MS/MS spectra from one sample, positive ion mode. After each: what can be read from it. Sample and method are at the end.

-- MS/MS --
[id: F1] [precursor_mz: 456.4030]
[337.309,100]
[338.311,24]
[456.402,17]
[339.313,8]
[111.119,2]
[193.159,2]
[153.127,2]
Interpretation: Candidate ion formulas, none certain: C27H54NO4+, score 0.29. It comes off at 9.1 min.

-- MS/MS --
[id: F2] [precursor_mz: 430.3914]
[311.297,100] (C20H39O2+)
[312.298,66]
[430.389,22] (precursor)
[313.300,6]
[311.874,4]
Interpretation: Tentatively bis(2-hydroxyethyl)-methyl-(2-octadecanoyloxyethyl)azanium, CCCCCCCCCCCCCCCCCC(=O)OCC[N+](C)(CCO)CCO or a related isomer (C25H52NO4, [M]+). It comes off at 8.8 min.
Candidates, with the chance of each: bis(2-hydroxyethyl)-methyl-(2-octadecanoyloxyethyl)azanium, CCCCCCCCCCCCCCCCCC(=O)OCC[N+](C)(CCO)CCO as [M]+, p=0.62 | 2-(2-prop-2-enoxyethoxy)ethyl octadecanoate, C=CCOCCOCCOC(=O)CCCCCCCCCCCCCCCCC as [M+NH4]+, p=0.04 | 2-[2-[2-(methylamino)ethoxy]ethoxy]ethyl octadecanoate, CCCCCCCCCCCCCCCCCC(=O)OCCOCCOCCNC as [M+H]+, p=0.03 | not listed, p=0.31

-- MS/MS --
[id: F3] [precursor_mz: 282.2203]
[282.220,100] (precursor)
[134.096,32] (C9H12N+)
[226.158,7] (C16H20N+ (loss of C4H8))
[135.099,6]
[149.116,3]
[170.095,3] (C12H12N+)
[266.189,3] (C19H24N+ (loss of CH4))
[267.198,2]
[148.110,2]
[106.066,2] (C7H8N+)
[210.126,2] (C15H16N+ (loss of C5H12))
[211.133,2]
Interpretation: Tentatively N-phenyl-4-(2,4,4-trimethylpentan-2-yl)aniline, CC(C)(C)CC(C)(C)c1ccc(Nc2ccccc2)cc1 (C20H27N, [M+H]+). Class: Benzene and substituted derivatives. It comes off at 10.0 min.
Candidates for C20H27N [M+H]+, with the chance of each: N-phenyl-4-(2,4,4-trimethylpentan-2-yl)aniline, CC(C)(C)CC(C)(C)c1ccc(Nc2ccccc2)cc1, p=0.55 | DBDPA, CC(C)(C)c1ccc(Nc2ccc(C(C)(C)C)cc2)cc1, p=0.10 | 4-(2-methylheptan-2-yl)-N-phenylaniline, CCCCCC(C)(C)c1ccc(Nc2ccccc2)cc1, p=0.06 | not listed, p=0.29

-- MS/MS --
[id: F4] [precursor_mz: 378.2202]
[378.220,100] (precursor)
[182.095,35] (C13H12N+)
[105.070,12] (C8H9+)
[183.098,6]
[196.113,5] (C14H14N+)
[197.116,4]
[258.127,3] (C19H16N+)
[181.089,2]
[274.153,2]
[106.073,2]
[118.069,1]
[275.160,1]
[169.097,1]
[103.055,1]
[362.186,1]
Interpretation: Tentatively 4-(1-phenylethyl)-N-[4-(1-phenylethyl)phenyl]aniline, CC(c1ccccc1)c1ccc(Nc2ccc(C(C)c3ccccc3)cc2)cc1 (C28H27N, [M+H]+). It comes off at 10.0 min.
Candidates for C28H27N [M+H]+, with the chance of each: 4-(1-phenylethyl)-N-[4-(1-phenylethyl)phenyl]aniline, CC(c1ccccc1)c1ccc(Nc2ccc(C(C)c3ccccc3)cc2)cc1, p=0.66 | not listed, p=0.34

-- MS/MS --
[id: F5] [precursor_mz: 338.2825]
[338.281,100] (precursor)
[266.188,11] (C19H24N+ (loss of C5H12))
[134.096,7] (C9H12N+)
[147.114,6]
[250.154,6]
Interpretation: Likely CC(C)(C)CC(C)(C)c1ccc(Nc2ccc(C(C)(C)C)cc2)cc1 (C24H35N, [M+H]+). This scan alone may not settle the call. It comes off at 11.0 min.
Candidates for C24H35N [M+H]+, with the chance of each: CC(C)(C)CC(C)(C)c1ccc(Nc2ccc(C(C)(C)C)cc2)cc1, p=0.70 | not listed, p=0.30

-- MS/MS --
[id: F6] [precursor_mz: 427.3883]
[324.325,100] (C21H42NO+)
[325.328,22]
[309.278,8] (C20H37O2+)
[326.331,3]
[310.280,2]
[295.262,2]
Interpretation: Tentatively carboxymethyl-dimethyl-[3-(octadecanoylamino)propyl]azanium, CCCCCCCCCCCCCCCCCC(=O)NCCC[N+](C)(C)CC(=O)[O-] or a related isomer (C25H50N2O3, [M+H]+). It comes off at 8.7 min.
Candidates for C25H50N2O3 [M+H]+, with the chance of each: carboxymethyl-dimethyl-[3-(octadecanoylamino)propyl]azanium, CCCCCCCCCCCCCCCCCC(=O)NCCC[N+](C)(C)CC(=O)[O-], p=0.69 | CC(C)CCCCCCCCCCCCCCC(=O)NCCC[N+](C)(C)CC(=O)[O-], p=0.06 | not listed, p=0.25

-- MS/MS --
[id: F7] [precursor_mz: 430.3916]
[311.296,100] (C20H39O2+)
[312.298,50]
[430.388,16] (precursor)
[313.299,5]
[311.874,3]
Interpretation: Tentatively bis(2-hydroxyethyl)-methyl-(2-octadecanoyloxyethyl)azanium, CCCCCCCCCCCCCCCCCC(=O)OCC[N+](C)(CCO)CCO or a related isomer (C25H52NO4, [M]+). It comes off at 8.9 min.
Candidates, with the chance of each: bis(2-hydroxyethyl)-methyl-(2-octadecanoyloxyethyl)azanium, CCCCCCCCCCCCCCCCCC(=O)OCC[N+](C)(CCO)CCO as [M]+, p=0.62 | 2-(2-prop-2-enoxyethoxy)ethyl octadecanoate, C=CCOCCOCCOC(=O)CCCCCCCCCCCCCCCCC as [M+NH4]+, p=0.04 | 2-[2-[2-(methylamino)ethoxy]ethoxy]ethyl octadecanoate, CCCCCCCCCCCCCCCCCC(=O)OCCOCCOCCNC as [M+H]+, p=0.03 | not listed, p=0.31

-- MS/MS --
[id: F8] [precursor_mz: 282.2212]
[282.221,100] (precursor)
[134.096,35] (C9H12N+)
[226.158,7] (C16H20N+ (loss of C4H8))
[170.096,4] (C12H12N+)
[135.100,4]
[148.112,2] (C10H14N+)
[267.197,2]
[149.117,2]
[210.126,1]
[227.163,1]
[133.088,1]
[106.066,1]
Interpretation: Tentatively N-phenyl-4-(2,4,4-trimethylpentan-2-yl)aniline, CC(C)(C)CC(C)(C)c1ccc(Nc2ccccc2)cc1 (C20H27N, [M+H]+). It comes off at 10.0 min.
Candidates for C20H27N [M+H]+, with the chance of each: N-phenyl-4-(2,4,4-trimethylpentan-2-yl)aniline, CC(C)(C)CC(C)(C)c1ccc(Nc2ccccc2)cc1, p=0.54 | DBDPA, CC(C)(C)c1ccc(Nc2ccc(C(C)(C)C)cc2)cc1, p=0.10 | 4-(2-methylheptan-2-yl)-N-phenylaniline, CCCCCC(C)(C)c1ccc(Nc2ccccc2)cc1, p=0.06 | not listed, p=0.30

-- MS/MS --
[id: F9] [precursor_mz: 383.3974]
[324.324,100] (C21H42NO+ (loss of C3H9N))
[297.277,54]
[325.328,17]
[283.261,13]
[284.266,3]
Interpretation: Tentatively trimethyl-[3-(octadecanoylamino)propyl]azanium, CCCCCCCCCCCCCCCCCC(=O)NCCC[N+](C)(C)C or a related isomer (C24H51N2O, [M]+). Class: Fatty Acyls. It comes off at 8.6 min.
Candidates for C24H51N2O [M]+, with the chance of each: trimethyl-[3-(octadecanoylamino)propyl]azanium, CCCCCCCCCCCCCCCCCC(=O)NCCC[N+](C)(C)C, p=0.42 | trimethyl-[2-[methyl(octadecanoyl)amino]ethyl]azanium, CCCCCCCCCCCCCCCCCC(=O)N(C)CC[N+](C)(C)C, p=0.04 | not listed, p=0.54

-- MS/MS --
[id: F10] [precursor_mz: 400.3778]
[311.294,100] (C20H39O2+ (loss of C4H11NO))
[312.297,22]
[400.376,12] (precursor)
[313.299,3]
Interpretation: Tentatively 2-hydroxyethyl-dimethyl-(2-octadecanoyloxyethyl)azanium, CCCCCCCCCCCCCCCCCC(=O)OCC[N+](C)(C)CCO or a related isomer (C24H50NO3, [M]+). It comes off at 9.1 min.
Candidates for C24H50NO3 [M]+, with the chance of each: 2-hydroxyethyl-dimethyl-(2-octadecanoyloxyethyl)azanium, CCCCCCCCCCCCCCCCCC(=O)OCC[N+](C)(C)CCO, p=0.59 | not listed, p=0.41

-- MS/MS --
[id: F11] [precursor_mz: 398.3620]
[309.278,100] (C20H37O2+ (loss of C4H11NO))
[310.280,24]
[398.362,12] (precursor)
[311.283,4]
[109.101,3]
Interpretation: Tentatively CCCCCCCCC=CCCCCCCCC(=O)OCC[N+](C)(C)CCO or a related isomer (C24H48NO3, [M]+). Class: Fatty Acyls. It comes off at 8.6 min.
Candidates for C24H48NO3 [M]+, with the chance of each: CCCCCCCCC=CCCCCCCCC(=O)OCC[N+](C)(C)CCO, p=0.58 | not listed, p=0.42

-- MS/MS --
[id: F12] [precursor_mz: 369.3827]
[324.325,100] (C21H42NO+ (loss of C2H7N))
[325.328,21]
[369.383,21] (precursor)
[326.329,4]
Interpretation: [M+H]+ of C23H48N2O; probably Stearamidopropyl dimethylamine, CCCCCCCCCCCCCCCCCC(=O)NCCCN(C)C or a near isomer. Class: Fatty Acyls. It comes off at 8.6 min.
Candidates for C23H48N2O [M+H]+, with the chance of each: Stearamidopropyl dimethylamine, CCCCCCCCCCCCCCCCCC(=O)NCCCN(C)C, p=0.80 | not listed, p=0.20

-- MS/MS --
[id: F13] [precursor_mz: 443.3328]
[443.333,100] (precursor)
[309.277,11]
[311.292,10] (C20H39O2+)
[310.280,7]
[312.290,4]
Interpretation: Ion C23H48NaO6+, likely [M+Na]+ of C23H48O6; structure open. Class: Organooxygen compounds. Another ion of the same compound would help confirm this. It comes off at 9.0 min.

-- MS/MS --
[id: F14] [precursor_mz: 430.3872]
[311.293,100] (C20H39O2+)
[283.262,47] (C18H35O2+)
[312.296,22]
[430.388,14] (precursor)
[284.263,9]
[309.279,7]
[313.306,6]
Interpretation: Tentatively bis(2-hydroxyethyl)-methyl-(2-octadecanoyloxyethyl)azanium, CCCCCCCCCCCCCCCCCC(=O)OCC[N+](C)(CCO)CCO or a related isomer (C25H52NO4, [M]+). It comes off at 9.2 min.
Candidates, with the chance of each: bis(2-hydroxyethyl)-methyl-(2-octadecanoyloxyethyl)azanium, CCCCCCCCCCCCCCCCCC(=O)OCC[N+](C)(CCO)CCO as [M]+, p=0.59 | 2-(2-prop-2-enoxyethoxy)ethyl octadecanoate, C=CCOCCOCCOC(=O)CCCCCCCCCCCCCCCCC as [M+NH4]+, p=0.04 | 2-[2-[2-(methylamino)ethoxy]ethoxy]ethyl octadecanoate, CCCCCCCCCCCCCCCCCC(=O)OCCOCCOCCNC as [M+H]+, p=0.03 | not listed, p=0.34

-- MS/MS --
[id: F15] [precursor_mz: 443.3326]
[443.333,100] (precursor)
[309.278,19]
[311.294,5] (C20H39O2+)
[323.295,2]
Interpretation: Ion C23H48NaO6+, likely [M+Na]+ of C23H48O6; structure open. Another ion of the same compound would help confirm this. It comes off at 9.0 min.

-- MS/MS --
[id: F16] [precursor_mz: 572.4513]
[283.262,100] (C18H35O2+)
[215.126,91] (C11H19O4+)
[284.264,26]
[572.451,24] (precursor)
[216.130,11]
[285.268,4]
[125.097,3]
[133.086,3]
Interpretation: Best ion formula, uncertain: C32H62NO7+. It comes off at 8.7 min.
Candidates for C32H62NO7 [M]+, with the chance of each: CCCCCCCCCCCCCCCC(=O)OCC[N+](C)(CCO)CCOC(=O)CCCCCCCC(=O)O (in silico), p=0.14 | not listed, p=0.86

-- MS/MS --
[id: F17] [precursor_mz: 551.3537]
[551.355,100] (precursor)
[465.245,6] (C25H37O8+ (loss of C6H14))
[466.254,4]
[147.109,3]
Interpretation: Best ion formula, uncertain: C31H51O8+. This scan alone may not settle the call. It comes off at 8.5 min.

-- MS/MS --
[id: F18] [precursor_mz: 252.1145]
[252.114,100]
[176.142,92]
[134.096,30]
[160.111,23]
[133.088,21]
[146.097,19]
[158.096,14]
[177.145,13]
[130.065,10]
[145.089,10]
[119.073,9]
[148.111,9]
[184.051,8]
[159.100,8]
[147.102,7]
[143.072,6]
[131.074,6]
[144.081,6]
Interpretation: Candidate ion formulas, none certain: C14H19ClNO+, score 0.44. Low-mass fragments fit 144.081 C10H10N+. It comes off at 14.2 min.

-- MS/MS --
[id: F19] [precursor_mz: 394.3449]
[394.344,100] (precursor)
[190.158,12] (C13H20N+)
[322.248,9]
[323.252,6]
[246.219,4] (C17H28N+)
[134.096,4] (C9H12N+)
[308.236,3] (C22H30N+ (loss of C6H14))
[250.158,3]
Interpretation: Ion C28H44N+, likely [M+H]+ of C28H43N; structure open. It comes off at 11.9 min.
Candidates for C28H43N [M+H]+, with the chance of each: DODPA, CC(C)(C)CC(C)(C)c1ccc(Nc2ccc(C(C)(C)CC(C)(C)C)cc2)cc1, p=0.40 | not listed, p=0.60

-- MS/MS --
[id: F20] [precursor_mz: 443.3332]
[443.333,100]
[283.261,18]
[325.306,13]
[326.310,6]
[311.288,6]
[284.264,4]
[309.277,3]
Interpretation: Composition C23H48NaO6+; not identified further. Another ion of the same compound would help confirm this. It comes off at 9.2 min.

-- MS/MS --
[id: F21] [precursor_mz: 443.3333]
[443.332,100] (precursor)
[283.261,11] (C18H35O2+)
[284.269,2]
[309.273,2] (C18H38NaO2+)
[311.290,1]
Interpretation: Ion C23H48NaO6+, likely [M+Na]+ of C23H48O6; structure open. Class: Organooxygen compounds. Another ion of the same compound would help confirm this. It comes off at 9.1 min.

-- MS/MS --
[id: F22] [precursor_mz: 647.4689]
[647.469,100] (precursor)
[144.077,4]
[177.113,3] (C8H17O4+)
[166.088,2]
Interpretation: Ion C33H68NaO10+, likely [M+Na]+ of C33H68O10; structure open. This scan alone may not settle the call. It comes off at 10.0 min.
Candidates for C33H68O10 [M+Na]+, with the chance of each: CCCCCCCCCCCCCCCOCCOCCOCCOCCOCCOCCOCCOCCOCCO, p=0.17 | CCCCCCCCCCCCOCC(C)OCC(C)OCC(C)OCCOCCOCCOCCOCCOCCO, p=0.07 | CCCCCCCCCCCCCOCCOCCOCCOCCOCCOCCOCCOCCOCCOCC, p=0.06 | not listed, p=0.70

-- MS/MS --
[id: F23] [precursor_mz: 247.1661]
[124.087,100] (C6H10N3+)
[148.087,32] (C8H10N3+ (loss of C4H9N3))
[165.113,12] (C8H13N4+ (loss of C4H6N2))
[107.060,7] (C6H7N2+)
[125.089,7]
[189.112,6] (C10H13N4+ (loss of C2H6N2))
[149.088,5]
[206.140,2]
Interpretation: Best ion formula, uncertain: C12H19N6+. It comes off at 14.2 min.

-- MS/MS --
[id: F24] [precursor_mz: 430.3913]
[311.296,100] (C20H39O2+)
[312.298,53]
[430.389,19] (precursor)
[313.299,5]
[311.874,4]
Interpretation: Tentatively bis(2-hydroxyethyl)-methyl-(2-octadecanoyloxyethyl)azanium, CCCCCCCCCCCCCCCCCC(=O)OCC[N+](C)(CCO)CCO or a related isomer (C25H52NO4, [M]+). It comes off at 8.9 min.
Candidates, with the chance of each: bis(2-hydroxyethyl)-methyl-(2-octadecanoyloxyethyl)azanium, CCCCCCCCCCCCCCCCCC(=O)OCC[N+](C)(CCO)CCO as [M]+, p=0.62 | 2-(2-prop-2-enoxyethoxy)ethyl octadecanoate, C=CCOCCOCCOC(=O)CCCCCCCCCCCCCCCCC as [M+NH4]+, p=0.04 | 2-[2-[2-(methylamino)ethoxy]ethoxy]ethyl octadecanoate, CCCCCCCCCCCCCCCCCC(=O)OCCOCCOCCNC as [M+H]+, p=0.03 | not listed, p=0.31

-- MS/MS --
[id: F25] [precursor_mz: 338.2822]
[338.283,100] (precursor)
[134.096,26] (C9H12N+)
[267.197,7]
[266.190,5] (C19H24N+ (loss of C5H12))
[135.099,5]
[268.201,2]
[282.220,1] (C20H28N+ (loss of C4H8))
[133.086,1]
Interpretation: Likely CC(C)(C)CC(C)(C)c1ccc(Nc2ccc(C(C)(C)C)cc2)cc1 (C24H35N, [M+H]+). Class: Benzene and substituted derivatives. It comes off at 11.0 min.
Candidates for C24H35N [M+H]+, with the chance of each: CC(C)(C)CC(C)(C)c1ccc(Nc2ccc(C(C)(C)C)cc2)cc1, p=0.75 | not listed, p=0.25

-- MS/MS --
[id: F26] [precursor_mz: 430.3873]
[311.292,100] (C20H39O2+)
[283.261,64] (C18H35O2+)
[312.296,24]
[284.264,13]
[430.386,13] (precursor)
[313.298,4]
[297.277,3]
[298.277,3]
Interpretation: Tentatively bis(2-hydroxyethyl)-methyl-(2-octadecanoyloxyethyl)azanium, CCCCCCCCCCCCCCCCCC(=O)OCC[N+](C)(CCO)CCO or a related isomer (C25H52NO4, [M]+). It comes off at 9.1 min.
Candidates, with the chance of each: bis(2-hydroxyethyl)-methyl-(2-octadecanoyloxyethyl)azanium, CCCCCCCCCCCCCCCCCC(=O)OCC[N+](C)(CCO)CCO as [M]+, p=0.58 | 2-(2-prop-2-enoxyethoxy)ethyl octadecanoate, C=CCOCCOCCOC(=O)CCCCCCCCCCCCCCCCC as [M+NH4]+, p=0.04 | 2-[2-[2-(methylamino)ethoxy]ethoxy]ethyl octadecanoate, CCCCCCCCCCCCCCCCCC(=O)OCCOCCOCCNC as [M+H]+, p=0.03 | not listed, p=0.35

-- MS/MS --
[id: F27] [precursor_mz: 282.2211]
[134.096,100] (C9H12N+)
[282.220,94] (precursor)
[211.134,15]
[210.127,13] (C15H16N+ (loss of C5H12))
[135.099,12]
[106.066,7] (C7H8N+)
[170.095,2]
Interpretation: Tentatively N-phenyl-4-(2,4,4-trimethylpentan-2-yl)aniline, CC(C)(C)CC(C)(C)c1ccc(Nc2ccccc2)cc1 (C20H27N, [M+H]+). Class: Benzene and substituted derivatives. It comes off at 10.1 min.
Candidates for C20H27N [M+H]+, with the chance of each: N-phenyl-4-(2,4,4-trimethylpentan-2-yl)aniline, CC(C)(C)CC(C)(C)c1ccc(Nc2ccccc2)cc1, p=0.58 | DBDPA, CC(C)(C)c1ccc(Nc2ccc(C(C)(C)C)cc2)cc1, p=0.10 | 4-(2-methylheptan-2-yl)-N-phenylaniline, CCCCCC(C)(C)c1ccc(Nc2ccccc2)cc1, p=0.06 | not listed, p=0.26

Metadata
Organism listed for the study: Homo sapiens
Acquired on: maXis
Material: child mattress dust
Health: no asthma
Study: Mattress Dust
